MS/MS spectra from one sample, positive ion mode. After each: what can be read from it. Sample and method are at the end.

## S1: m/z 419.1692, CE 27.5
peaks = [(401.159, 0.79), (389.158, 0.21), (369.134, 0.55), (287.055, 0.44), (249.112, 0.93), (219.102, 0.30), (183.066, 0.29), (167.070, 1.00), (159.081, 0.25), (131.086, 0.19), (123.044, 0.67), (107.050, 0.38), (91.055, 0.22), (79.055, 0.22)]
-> [M+H]+ of C22H26O8; probably syringaresinol, COc1cc(C2OCC3C(c4cc(OC)c(O)c(OC)c4)OCC23)cc(OC)c1O or a near isomer.
Candidates, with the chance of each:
47% syringaresinol, COc1cc(C2OCC3C(c4cc(OC)c(O)c(OC)c4)OCC23)cc(OC)c1O as [M+H]+
4% COc1cc2c(c(OC)c1O)OCC1Cc3cc(OC)c(O)c(OC)c3C2C1CO as [M+H]+
4% COc1cc(C2OC(c3cc(OC)c(O)c(OC)c3)C(CO)C2CO)cc(OC)c1O as [M+H-H2O]+
45% not listed
Annotated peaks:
79.055 = C6H7+
91.055 = C7H7+
107.050 = C7H7O+
123.044 = C7H7O2+
131.086 = C10H11+
159.081 = C11H11O+
167.070 = C9H11O3+
183.066 = C9H11O4+
219.102 = C13H15O3+
249.112 = C14H17O4+ (C8H10O4 lost)
287.055 = C15H11O6+ (C7H16O2 lost)
369.134 = C21H21O6+ (CH6O2 lost)
401.159 = C22H25O7+ (H2O lost)

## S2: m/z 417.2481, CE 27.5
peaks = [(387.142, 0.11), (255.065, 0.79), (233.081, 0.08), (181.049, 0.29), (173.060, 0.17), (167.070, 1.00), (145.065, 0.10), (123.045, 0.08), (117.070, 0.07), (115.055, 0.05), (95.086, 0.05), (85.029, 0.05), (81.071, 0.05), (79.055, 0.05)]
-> Tentative composition C21H37O8+.
Annotated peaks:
79.055 = C6H7+
81.071 = C6H9+
85.029 = C4H5O2+
95.086 = C7H11+
115.055 = C9H7+
117.070 = C9H9+
123.045 = C7H7O2+
145.065 = C10H9O+
167.070 = C9H11O3+
173.060 = C11H9O2+
181.049 = C9H9O4+

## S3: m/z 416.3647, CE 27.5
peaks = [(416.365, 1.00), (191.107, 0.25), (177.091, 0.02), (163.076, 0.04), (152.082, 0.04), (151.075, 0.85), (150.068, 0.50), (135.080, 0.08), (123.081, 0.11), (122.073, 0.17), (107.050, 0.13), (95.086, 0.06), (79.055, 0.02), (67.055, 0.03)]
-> By mass alone: 152.082 C7H10N3O+, 151.075 C9H11O2+, 135.080 C9H11O+, 123.081 C8H11O+, 107.050 C7H7O+, 95.086 C7H11+.

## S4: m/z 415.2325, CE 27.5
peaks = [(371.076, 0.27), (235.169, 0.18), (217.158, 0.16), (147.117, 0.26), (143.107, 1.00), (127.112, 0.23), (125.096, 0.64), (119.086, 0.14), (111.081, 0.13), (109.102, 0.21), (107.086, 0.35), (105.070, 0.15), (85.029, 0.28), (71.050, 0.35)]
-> Tentative composition C21H35O8+.
Annotated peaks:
71.050 = C4H7O+
85.029 = C4H5O2+
105.070 = C8H9+
107.086 = C8H11+
109.102 = C8H13+
111.081 = C7H11O+
119.086 = C9H11+
125.096 = C8H13O+
127.112 = C8H15O+
143.107 = C8H15O2+
147.117 = C11H15+
217.158 = C15H21O+ (C6H14O7 lost)
235.169 = C15H23O2+ (C6H12O6 lost)

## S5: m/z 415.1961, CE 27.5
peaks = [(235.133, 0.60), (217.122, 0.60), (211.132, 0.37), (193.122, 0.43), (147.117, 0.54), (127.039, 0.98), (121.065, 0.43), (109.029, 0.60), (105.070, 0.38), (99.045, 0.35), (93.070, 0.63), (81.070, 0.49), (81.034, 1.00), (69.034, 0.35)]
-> Ion C20H31O9+, likely [M+H]+ of C20H30O9; structure open.
Annotated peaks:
69.034 = C4H5O+
81.034 = C5H5O+
81.070 = C6H9+
93.070 = C7H9+
99.045 = C5H7O2+
105.070 = C8H9+
109.029 = C6H5O2+
121.065 = C8H9O+
127.039 = C6H7O3+
147.117 = C11H15+
193.122 = C12H17O2+
211.132 = C12H19O3+
217.122 = C14H17O2+ (C6H14O7 lost)
235.133 = C14H19O3+ (C6H12O6 lost)

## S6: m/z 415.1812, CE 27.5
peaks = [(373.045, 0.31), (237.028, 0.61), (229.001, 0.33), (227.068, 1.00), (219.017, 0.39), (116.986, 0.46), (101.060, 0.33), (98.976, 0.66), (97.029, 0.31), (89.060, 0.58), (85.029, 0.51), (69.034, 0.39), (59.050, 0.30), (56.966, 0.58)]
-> By mass alone: 101.060 C5H9O2+, 97.029 C5H5O2+, 89.060 C4H9O2+.

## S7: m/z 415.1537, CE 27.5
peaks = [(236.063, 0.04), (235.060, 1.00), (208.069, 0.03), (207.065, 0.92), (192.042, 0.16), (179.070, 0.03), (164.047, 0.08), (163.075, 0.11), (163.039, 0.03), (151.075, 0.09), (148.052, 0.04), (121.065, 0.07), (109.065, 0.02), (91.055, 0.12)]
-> Tentative formulas, best first: C26H23O5+ (94% of fragment height). Under C26H23O5+: assigned ions: 235.060 C12H11O5+, 207.065 C11H11O4+, 163.075 C10H11O2+, 151.075 C9H11O2+, 121.065 C8H9O+, 91.055 C7H7+.

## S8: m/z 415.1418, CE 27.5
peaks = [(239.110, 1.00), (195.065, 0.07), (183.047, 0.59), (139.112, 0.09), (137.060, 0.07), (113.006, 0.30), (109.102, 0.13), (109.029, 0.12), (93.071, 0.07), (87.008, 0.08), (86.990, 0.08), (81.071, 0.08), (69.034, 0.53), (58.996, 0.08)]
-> Neutral losses: C6H8O6 to 239.110. By mass alone: 139.112 C9H15O+, 137.060 C8H9O2+, 109.102 C8H13+, 109.029 C6H5O2+.

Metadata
Species named by the depositors: Carya illinoinensis
Acquired on: Q Exactive
Project: Reference metabolome of Carya illinoinensis, several tissues, redundant spectra removed
